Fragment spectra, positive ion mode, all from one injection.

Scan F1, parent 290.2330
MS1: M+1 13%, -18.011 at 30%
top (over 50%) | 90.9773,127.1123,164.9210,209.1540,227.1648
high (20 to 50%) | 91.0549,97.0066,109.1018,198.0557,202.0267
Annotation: Small ions: 127.1123 C8H15O+. Formula: undetermined. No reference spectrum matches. RT = 54 s Energy setting: 27.5.

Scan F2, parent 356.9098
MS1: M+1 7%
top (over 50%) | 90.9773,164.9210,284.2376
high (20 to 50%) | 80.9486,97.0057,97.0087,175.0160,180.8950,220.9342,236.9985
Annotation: Formula: undetermined. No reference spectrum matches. RT = 59 s Energy setting: 27.5.

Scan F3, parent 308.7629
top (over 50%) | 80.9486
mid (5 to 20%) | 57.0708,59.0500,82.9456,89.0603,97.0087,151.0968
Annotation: Reads as inorganic or metal-containing ion. Confidence 0.80. The spectrum may be mixed. RT = 68 s Energy setting: 27.5.

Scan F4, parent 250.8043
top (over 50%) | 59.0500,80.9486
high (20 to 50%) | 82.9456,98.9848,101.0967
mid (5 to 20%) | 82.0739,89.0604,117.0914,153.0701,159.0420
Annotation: Formula: undetermined. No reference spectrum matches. The spectrum may be mixed. RT = 70 s Energy setting: 27.5.

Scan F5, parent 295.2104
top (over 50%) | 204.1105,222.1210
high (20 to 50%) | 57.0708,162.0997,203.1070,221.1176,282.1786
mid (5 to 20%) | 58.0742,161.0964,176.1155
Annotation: Ion formula C17H28NO3+; adduct and structure open. What was isolated is the M+1 isotope of that ion. The spectrum may be mixed. RT = 86 s Energy setting: 27.5.

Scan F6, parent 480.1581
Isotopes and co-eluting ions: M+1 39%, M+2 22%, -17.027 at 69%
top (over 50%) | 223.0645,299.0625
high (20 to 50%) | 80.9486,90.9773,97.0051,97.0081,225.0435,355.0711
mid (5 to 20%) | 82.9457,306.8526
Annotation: Reads as siloxane background ion. Confidence 0.95. RT = 177 s Energy setting: 27.5.

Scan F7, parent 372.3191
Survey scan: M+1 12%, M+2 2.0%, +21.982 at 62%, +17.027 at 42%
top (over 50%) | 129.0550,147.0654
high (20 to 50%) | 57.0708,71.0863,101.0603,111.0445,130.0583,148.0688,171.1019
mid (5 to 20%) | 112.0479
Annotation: Small ions: 129.0550 C6H9O3+, 111.0445 C6H7O2+, 101.0603 C5H9O2+, 71.0863 C5H11+. Formula: undetermined. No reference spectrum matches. RT = 346 s Energy setting: 27.5.

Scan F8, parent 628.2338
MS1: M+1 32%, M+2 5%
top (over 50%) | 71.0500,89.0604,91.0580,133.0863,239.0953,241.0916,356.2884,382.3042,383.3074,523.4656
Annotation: Small ions: 133.0863 C6H13O3+, 89.0604 C4H9O2+, 71.0500 C4H7O+. Formula: undetermined. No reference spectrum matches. RT = 744 s Energy setting: 27.5.

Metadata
Organism: Homo sapiens
MS platform: Thermo Q Exactive Orbitrap
Study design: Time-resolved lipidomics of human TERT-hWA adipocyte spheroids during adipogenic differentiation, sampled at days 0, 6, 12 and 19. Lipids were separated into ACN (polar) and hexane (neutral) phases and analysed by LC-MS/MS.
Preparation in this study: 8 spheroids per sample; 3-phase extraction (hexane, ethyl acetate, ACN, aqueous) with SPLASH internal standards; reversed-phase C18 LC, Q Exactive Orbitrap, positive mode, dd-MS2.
This injection: time: day 19; material: Adipocyte spheroids; treatment: adipogenic differentiation cocktail; strain: TERT-hWA; method: hexane phase; reversed phase C18; positive mode; extract: hexane phase
Title: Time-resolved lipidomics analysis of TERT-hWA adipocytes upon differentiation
